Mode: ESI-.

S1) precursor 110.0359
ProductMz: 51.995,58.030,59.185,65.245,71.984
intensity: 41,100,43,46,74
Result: Composition C4H4N3O-; not identified further. Much of the strong signal is not assigned to this ion. Observed at 15.8 min. CE 37.

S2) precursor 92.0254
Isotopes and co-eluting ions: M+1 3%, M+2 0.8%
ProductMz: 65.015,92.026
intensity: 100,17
label: C3HN2-,C4H2N3- (precursor)
Result: Composition C4H2N3-; not identified further. Likely class: Organonitrogen compounds. May be an in-source fragment. Observed at 15.8 min. CE 37.

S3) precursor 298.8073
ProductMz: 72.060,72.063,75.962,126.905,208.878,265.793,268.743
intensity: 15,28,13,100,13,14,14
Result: Reads as inorganic or metal-containing ion. Observed at 15.8 min. CE 37.

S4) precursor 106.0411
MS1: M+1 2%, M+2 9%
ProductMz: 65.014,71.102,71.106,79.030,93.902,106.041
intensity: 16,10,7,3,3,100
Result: C5H4N3-; most likely C5H5N3 as [M-H]-. No structure assigned. Observed at 15.9 min. CE 37.

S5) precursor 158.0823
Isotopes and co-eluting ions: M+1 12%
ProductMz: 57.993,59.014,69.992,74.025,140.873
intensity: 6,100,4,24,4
label: CNO2-,C2H3O2-,-,C2H4NO2-,-
Result: C7H12NO3-; most likely C7H13NO3 as [M-H]-. No structure assigned. Observed at 16.0 min. CE 37.

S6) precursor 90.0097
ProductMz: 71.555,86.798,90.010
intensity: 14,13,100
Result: Composition C4N3-; not identified further. This ion alone may not settle the call. Observed at 16.0 min. CE 37.

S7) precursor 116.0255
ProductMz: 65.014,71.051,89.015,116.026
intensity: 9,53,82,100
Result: C6H2N3-; most likely C6H3N3 as [M-H]-. No structure assigned. The spectrum may be mixed. Observed at 16.1 min. CE 37.

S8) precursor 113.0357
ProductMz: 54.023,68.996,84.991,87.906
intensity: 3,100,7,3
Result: C4H5N2O2-; most likely C4H6N2O2 as [M-H]-. No structure assigned. Much of the strong signal is not assigned to this ion. The spectrum may be mixed. Observed at 16.1 min. CE 37.

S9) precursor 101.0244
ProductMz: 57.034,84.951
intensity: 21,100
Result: C4H5O3-; most likely C4H6O3 as [M-H]-. No structure assigned. The spectrum may be mixed. Observed at 16.2 min. CE 37.

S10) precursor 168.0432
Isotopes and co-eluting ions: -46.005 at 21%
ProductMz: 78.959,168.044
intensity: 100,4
label: O3P-,C4H11NO4P- (precursor)
Result: Tentative composition C4H11NO4P-. This ion alone may not settle the call. Observed at 16.2 min. CE 37.

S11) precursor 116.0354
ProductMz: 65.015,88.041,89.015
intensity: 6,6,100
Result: Tentative composition C4H6NO3-. The spectrum may be mixed. Observed at 16.2 min. CE 37.

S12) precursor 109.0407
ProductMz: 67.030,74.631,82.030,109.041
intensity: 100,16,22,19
label: C3H3N2-,-,C4H4NO-,C5H5N2O- (precursor)
Result: C5H5N2O-; most likely C5H6N2O as [M-H]-. No structure assigned. Observed at 16.4 min. CE 37.
Chance of each structure for C5H6N2O [M-H]-: 31% N-[(Z)-2-cyanoethenyl]acetamide, CC(=O)NC=CC#N; 12% N-(1-cyanoethenyl)acetamide, C=C(C#N)NC(C)=O; 4% 1-Acetylimidazole, CC(=O)n1ccnc1; 53% none of these

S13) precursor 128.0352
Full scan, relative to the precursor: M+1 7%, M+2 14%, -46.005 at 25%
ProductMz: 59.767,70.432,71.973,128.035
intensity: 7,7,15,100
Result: Tentative composition C5H6NO3-. This ion alone may not settle the call. Observed at 16.4 min. CE 37.

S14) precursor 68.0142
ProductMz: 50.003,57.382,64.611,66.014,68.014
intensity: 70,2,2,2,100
label: C3N-,-,-,-,C3H2NO- (precursor)
Result: C3H2NO-; most likely C3H3NO as [M-H]-. No structure assigned. Observed at 16.4 min. CE 37.

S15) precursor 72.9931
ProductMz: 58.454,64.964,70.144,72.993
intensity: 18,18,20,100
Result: Composition C2HO3-; not identified further. May be an in-source fragment. Observed at 16.5 min. CE 37.

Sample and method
Species: Mus musculus
MS platform: Thermo Q Exactive Plus Orbitrap
This injection: material: primary hepatocytes; time: 60 min after glutamine; genotype: GLS2 knockout; treatment: 5 mM glutamine resupply after glutamine-free medium; chromatography: Other; HILICpak VT50 2D column (150 mm x 2.0 mm, 5 µm particle size, Shodex, Japan)
Study: GLS2KO vs WT mouse hepatocytes
Accession: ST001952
